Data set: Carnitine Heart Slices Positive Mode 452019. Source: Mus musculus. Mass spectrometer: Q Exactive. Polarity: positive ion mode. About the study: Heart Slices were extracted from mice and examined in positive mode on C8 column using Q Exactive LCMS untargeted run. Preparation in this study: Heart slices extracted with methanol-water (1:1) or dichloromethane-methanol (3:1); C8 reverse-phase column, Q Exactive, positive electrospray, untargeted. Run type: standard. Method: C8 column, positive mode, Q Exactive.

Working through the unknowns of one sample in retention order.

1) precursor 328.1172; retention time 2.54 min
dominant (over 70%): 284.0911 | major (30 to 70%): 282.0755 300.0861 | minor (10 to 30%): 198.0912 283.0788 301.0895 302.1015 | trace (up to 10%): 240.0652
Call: Neutral losses: C2H4 to 300.0861, C2H6O to 282.0755.

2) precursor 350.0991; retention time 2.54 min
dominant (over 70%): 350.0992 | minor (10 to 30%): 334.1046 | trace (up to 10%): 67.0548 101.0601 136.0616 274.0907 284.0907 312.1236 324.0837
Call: Candidate ion formulas, none certain: C16H20N3O2S2+, score 0.89. The first would be C16H19N3O2S2 as [M+H]+. Assuming C16H20N3O2S2+: assigned ions: 324.0837 C14H18N3O2S2+, 274.0907 C15H16NO2S+, 101.0601 C5H9O2+, 67.0548 C5H7+.

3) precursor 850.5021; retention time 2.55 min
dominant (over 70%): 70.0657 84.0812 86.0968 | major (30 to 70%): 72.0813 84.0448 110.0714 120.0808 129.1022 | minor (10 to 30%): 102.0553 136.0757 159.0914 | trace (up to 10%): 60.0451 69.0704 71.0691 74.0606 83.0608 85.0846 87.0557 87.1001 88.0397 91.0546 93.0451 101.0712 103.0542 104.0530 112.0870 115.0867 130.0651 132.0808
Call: By mass alone: 159.0914 C10H11N2+, 132.0808 C9H10N+, 130.0651 C9H8N+, 120.0808 C8H10N+, 115.0867 C5H11N2O+, 112.0870 C5H10N3+, 110.0714 C5H8N3+, 103.0542 C8H7+, 102.0553 C4H8NO2+, 101.0712 C4H9N2O+, 93.0451 C5H5N2+, 91.0546 C7H7+, 86.0968 C5H12N+, 84.0812 C5H10N+, 84.0448 C4H6NO+, 83.0608 C4H7N2+, 74.0606 C3H8NO+, 72.0813 C4H10N+, 70.0657 C4H8N+, 69.0704 C5H9+, 60.0451 C2H6NO+. Possible markers: 120.0808 (phenylalanine immonium), 110.0714 (histidine immonium), 84.0812 (lysine or pipecolate immonium).

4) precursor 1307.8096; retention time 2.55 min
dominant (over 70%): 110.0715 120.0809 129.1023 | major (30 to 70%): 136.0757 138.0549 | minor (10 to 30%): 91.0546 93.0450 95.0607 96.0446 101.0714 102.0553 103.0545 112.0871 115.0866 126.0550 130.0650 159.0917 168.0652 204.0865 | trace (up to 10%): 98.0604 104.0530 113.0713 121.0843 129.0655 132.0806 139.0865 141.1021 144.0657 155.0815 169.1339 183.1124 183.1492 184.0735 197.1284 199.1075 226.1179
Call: By mass alone: 169.1339 C9H17N2O+, 159.0917 C10H11N2+, 144.0657 C6H10NO3+, 136.0757 C8H10NO+, 132.0806 C9H10N+, 130.0650 C9H8N+, 129.1023 C6H13N2O+, 129.0655 C5H9N2O2+, 126.0550 C6H8NO2+, 120.0809 C8H10N+, 115.0866 C5H11N2O+, 113.0713 C5H9N2O+, 112.0871 C5H10N3+, 110.0715 C5H8N3+, 103.0545 C8H7+, 102.0553 C4H8NO2+, 101.0714 C4H9N2O+, 98.0604 C5H8NO+, 96.0446 C5H6NO+, 95.0607 C5H7N2+, 93.0450 C5H5N2+, 91.0546 C7H7+. Possible markers: 136.0757 (tyrosine immonium), 120.0809 (phenylalanine immonium), 110.0715 (histidine immonium).

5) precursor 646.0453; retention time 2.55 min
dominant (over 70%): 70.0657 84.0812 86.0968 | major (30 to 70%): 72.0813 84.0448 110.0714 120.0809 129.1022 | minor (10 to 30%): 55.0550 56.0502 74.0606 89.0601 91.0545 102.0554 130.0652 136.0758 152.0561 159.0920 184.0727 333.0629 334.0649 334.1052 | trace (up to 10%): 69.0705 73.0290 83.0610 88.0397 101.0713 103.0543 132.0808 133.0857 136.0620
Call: By mass alone: 159.0920 C10H11N2+, 136.0758 C8H10NO+, 136.0620 C5H6N5+, 132.0808 C9H10N+, 130.0652 C9H8N+, 120.0809 C8H10N+, 110.0714 C5H8N3+, 102.0554 C4H8NO2+, 91.0545 C7H7+, 89.0601 C4H9O2+, 88.0397 C3H6NO2+, 86.0968 C5H12N+, 84.0812 C5H10N+, 84.0448 C4H6NO+, 83.0610 C4H7N2+, 74.0606 C3H8NO+, 73.0290 C3H5O2+, 72.0813 C4H10N+, 70.0657 C4H8N+, 69.0705 C5H9+, 56.0502 C3H6N+, 55.0550 C4H7+. Possible markers: 136.0758 (tyrosine immonium), 120.0809 (phenylalanine immonium), 110.0714 (histidine immonium).

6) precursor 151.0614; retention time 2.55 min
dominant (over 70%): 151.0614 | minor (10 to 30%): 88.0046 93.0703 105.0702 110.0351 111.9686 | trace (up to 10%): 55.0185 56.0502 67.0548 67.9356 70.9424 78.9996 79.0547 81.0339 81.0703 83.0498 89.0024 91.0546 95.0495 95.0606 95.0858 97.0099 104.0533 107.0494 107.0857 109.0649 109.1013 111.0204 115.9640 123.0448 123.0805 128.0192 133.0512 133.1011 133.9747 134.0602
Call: Tentative composition C6H7N4O+. The call may need more than this one scan.

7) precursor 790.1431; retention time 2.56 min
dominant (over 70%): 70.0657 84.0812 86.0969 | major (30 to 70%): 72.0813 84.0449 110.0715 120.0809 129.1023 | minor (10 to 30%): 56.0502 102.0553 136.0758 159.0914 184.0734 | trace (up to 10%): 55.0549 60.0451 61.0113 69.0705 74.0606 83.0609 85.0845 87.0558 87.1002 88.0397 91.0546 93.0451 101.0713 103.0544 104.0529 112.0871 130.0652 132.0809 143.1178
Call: By mass alone: 136.0758 C8H10NO+, 132.0809 C9H10N+, 130.0652 C9H8N+, 129.1023 C6H13N2O+, 120.0809 C8H10N+, 110.0715 C5H8N3+, 103.0544 C8H7+, 102.0553 C4H8NO2+, 101.0713 C4H9N2O+, 93.0451 C5H5N2+, 91.0546 C7H7+, 88.0397 C3H6NO2+, 86.0969 C5H12N+, 84.0812 C5H10N+, 84.0449 C4H6NO+, 83.0609 C4H7N2+, 74.0606 C3H8NO+, 72.0813 C4H10N+, 70.0657 C4H8N+, 69.0705 C5H9+, 60.0451 C2H6NO+, 56.0502 C3H6N+, 55.0549 C4H7+. Possible markers: 136.0758 (tyrosine immonium), 120.0809 (phenylalanine immonium), 110.0715 (histidine immonium).

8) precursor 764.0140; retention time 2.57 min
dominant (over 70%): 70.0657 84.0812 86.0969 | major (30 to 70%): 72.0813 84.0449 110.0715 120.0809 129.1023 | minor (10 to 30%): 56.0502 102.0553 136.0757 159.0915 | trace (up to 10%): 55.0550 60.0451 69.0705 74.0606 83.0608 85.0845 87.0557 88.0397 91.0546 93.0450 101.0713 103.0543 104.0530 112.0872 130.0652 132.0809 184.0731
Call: By mass alone: 159.0915 C10H11N2+, 132.0809 C9H10N+, 130.0652 C9H8N+, 129.1023 C6H13N2O+, 120.0809 C8H10N+, 110.0715 C5H8N3+, 103.0543 C8H7+, 102.0553 C4H8NO2+, 101.0713 C4H9N2O+, 93.0450 C5H5N2+, 91.0546 C7H7+, 88.0397 C3H6NO2+, 87.0557 C3H7N2O+, 86.0969 C5H12N+, 84.0812 C5H10N+, 84.0449 C4H6NO+, 83.0608 C4H7N2+, 74.0606 C3H8NO+, 72.0813 C4H10N+, 70.0657 C4H8N+, 69.0705 C5H9+, 60.0451 C2H6NO+, 56.0502 C3H6N+, 55.0550 C4H7+. Possible markers: 120.0809 (phenylalanine immonium), 110.0715 (histidine immonium), 84.0812 (lysine or pipecolate immonium).

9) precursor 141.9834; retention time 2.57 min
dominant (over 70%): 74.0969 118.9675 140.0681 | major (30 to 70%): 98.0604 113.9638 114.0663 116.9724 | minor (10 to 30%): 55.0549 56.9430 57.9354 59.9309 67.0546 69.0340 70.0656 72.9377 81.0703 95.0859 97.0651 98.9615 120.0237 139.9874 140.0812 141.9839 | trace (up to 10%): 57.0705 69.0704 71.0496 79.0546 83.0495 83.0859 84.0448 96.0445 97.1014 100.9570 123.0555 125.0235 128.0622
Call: Likely inorganic or metal-containing ion. A better scan would help confirm this.

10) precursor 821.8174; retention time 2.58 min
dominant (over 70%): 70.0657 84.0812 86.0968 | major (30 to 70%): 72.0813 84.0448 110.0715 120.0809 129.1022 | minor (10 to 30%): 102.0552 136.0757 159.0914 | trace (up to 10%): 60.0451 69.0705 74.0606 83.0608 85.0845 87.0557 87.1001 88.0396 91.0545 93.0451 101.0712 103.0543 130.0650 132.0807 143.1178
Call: By mass alone: 159.0914 C10H11N2+, 132.0807 C9H10N+, 130.0650 C9H8N+, 120.0809 C8H10N+, 110.0715 C5H8N3+, 103.0543 C8H7+, 102.0552 C4H8NO2+, 101.0712 C4H9N2O+, 91.0545 C7H7+, 88.0396 C3H6NO2+, 86.0968 C5H12N+, 84.0812 C5H10N+, 84.0448 C4H6NO+, 83.0608 C4H7N2+, 74.0606 C3H8NO+, 72.0813 C4H10N+, 70.0657 C4H8N+, 69.0705 C5H9+. Possible markers: 120.0809 (phenylalanine immonium), 110.0715 (histidine immonium), 84.0812 (lysine or pipecolate immonium).

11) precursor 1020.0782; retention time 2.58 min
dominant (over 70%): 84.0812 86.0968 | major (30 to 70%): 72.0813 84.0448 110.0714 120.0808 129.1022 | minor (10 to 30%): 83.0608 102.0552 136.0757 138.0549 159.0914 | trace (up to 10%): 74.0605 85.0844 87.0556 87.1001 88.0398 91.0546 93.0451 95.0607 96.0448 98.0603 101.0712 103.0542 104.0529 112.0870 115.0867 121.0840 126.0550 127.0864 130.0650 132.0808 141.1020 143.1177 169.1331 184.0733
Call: By mass alone: 159.0914 C10H11N2+, 132.0808 C9H10N+, 130.0650 C9H8N+, 126.0550 C6H8NO2+, 120.0808 C8H10N+, 115.0867 C5H11N2O+, 112.0870 C5H10N3+, 110.0714 C5H8N3+, 103.0542 C8H7+, 102.0552 C4H8NO2+, 101.0712 C4H9N2O+, 93.0451 C5H5N2+, 91.0546 C7H7+, 87.0556 C3H7N2O+, 86.0968 C5H12N+, 84.0812 C5H10N+, 84.0448 C4H6NO+, 83.0608 C4H7N2+, 74.0605 C3H8NO+, 72.0813 C4H10N+. Possible markers: 120.0808 (phenylalanine immonium), 110.0714 (histidine immonium), 84.0812 (lysine or pipecolate immonium).

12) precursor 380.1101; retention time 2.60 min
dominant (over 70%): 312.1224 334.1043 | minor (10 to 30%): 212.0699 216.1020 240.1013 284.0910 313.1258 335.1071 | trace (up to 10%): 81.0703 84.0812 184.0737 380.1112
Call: By mass alone: 81.0703 C6H9+.

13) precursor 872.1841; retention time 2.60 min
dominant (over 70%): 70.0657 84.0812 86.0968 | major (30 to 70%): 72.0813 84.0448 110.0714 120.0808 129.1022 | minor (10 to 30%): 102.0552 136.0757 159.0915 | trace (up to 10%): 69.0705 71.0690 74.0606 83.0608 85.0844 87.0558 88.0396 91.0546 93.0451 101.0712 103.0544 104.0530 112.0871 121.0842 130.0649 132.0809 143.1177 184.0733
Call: By mass alone: 159.0915 C10H11N2+, 132.0809 C9H10N+, 130.0649 C9H8N+, 120.0808 C8H10N+, 110.0714 C5H8N3+, 103.0544 C8H7+, 102.0552 C4H8NO2+, 101.0712 C4H9N2O+, 93.0451 C5H5N2+, 91.0546 C7H7+, 88.0396 C3H6NO2+, 86.0968 C5H12N+, 84.0812 C5H10N+, 84.0448 C4H6NO+, 83.0608 C4H7N2+, 74.0606 C3H8NO+, 72.0813 C4H10N+, 70.0657 C4H8N+, 69.0705 C5H9+. Possible markers: 120.0808 (phenylalanine immonium), 110.0714 (histidine immonium), 84.0812 (lysine or pipecolate immonium).

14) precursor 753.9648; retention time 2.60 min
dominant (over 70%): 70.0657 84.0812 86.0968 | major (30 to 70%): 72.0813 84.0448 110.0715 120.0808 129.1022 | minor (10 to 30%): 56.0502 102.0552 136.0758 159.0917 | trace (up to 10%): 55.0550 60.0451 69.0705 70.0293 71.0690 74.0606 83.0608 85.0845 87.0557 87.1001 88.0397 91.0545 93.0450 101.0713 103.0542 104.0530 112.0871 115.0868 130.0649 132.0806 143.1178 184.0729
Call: By mass alone: 159.0917 C10H11N2+, 136.0758 C8H10NO+, 130.0649 C9H8N+, 120.0808 C8H10N+, 110.0715 C5H8N3+, 103.0542 C8H7+, 102.0552 C4H8NO2+, 101.0713 C4H9N2O+, 91.0545 C7H7+, 88.0397 C3H6NO2+, 87.0557 C3H7N2O+, 86.0968 C5H12N+, 84.0812 C5H10N+, 84.0448 C4H6NO+, 83.0608 C4H7N2+, 74.0606 C3H8NO+, 72.0813 C4H10N+, 70.0657 C4H8N+, 69.0705 C5H9+, 60.0451 C2H6NO+, 56.0502 C3H6N+, 55.0550 C4H7+. Possible markers: 120.0808 (phenylalanine immonium), 110.0715 (histidine immonium), 84.0812 (lysine or pipecolate immonium).

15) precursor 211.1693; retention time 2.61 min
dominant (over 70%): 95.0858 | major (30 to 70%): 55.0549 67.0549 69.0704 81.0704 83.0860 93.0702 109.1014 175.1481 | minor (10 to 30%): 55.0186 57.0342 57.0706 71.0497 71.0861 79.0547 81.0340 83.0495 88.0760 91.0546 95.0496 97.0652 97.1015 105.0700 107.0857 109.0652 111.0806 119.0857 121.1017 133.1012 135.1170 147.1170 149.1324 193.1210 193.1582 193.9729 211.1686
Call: Likely the lipid FA 13:1;O (C13H24O3, [M+H-H2O]+).
Peaks: 55.0186 C3H3O+; 55.0549 C4H7+; 57.0342 C3H5O+; 57.0706 C4H9+; 67.0549 C5H7+; 69.0704 C5H9+; 71.0497 C4H7O+; 71.0861 C5H11+; 79.0547 C6H7+; 81.0340 C5H5O+; 81.0704 C6H9+; 83.0495 C5H7O+; 83.0860 C6H11+; 91.0546 C7H7+; 93.0702 C7H9+; 95.0496 C6H7O+; 95.0858 C7H11+; 97.0652 C6H9O+; 97.1015 C7H13+; 105.0700 C8H9+; 107.0857 C8H11+; 109.0652 C7H9O+; 109.1014 C8H13+; 111.0806 C7H11O+; 121.1017 C9H13+; 133.1012 C10H13+; 135.1170 C10H15+; 147.1170 C11H15+; 149.1324 C11H17+; 175.1481 C13H19+; 193.1582 C13H21O+; 211.1686 precursor
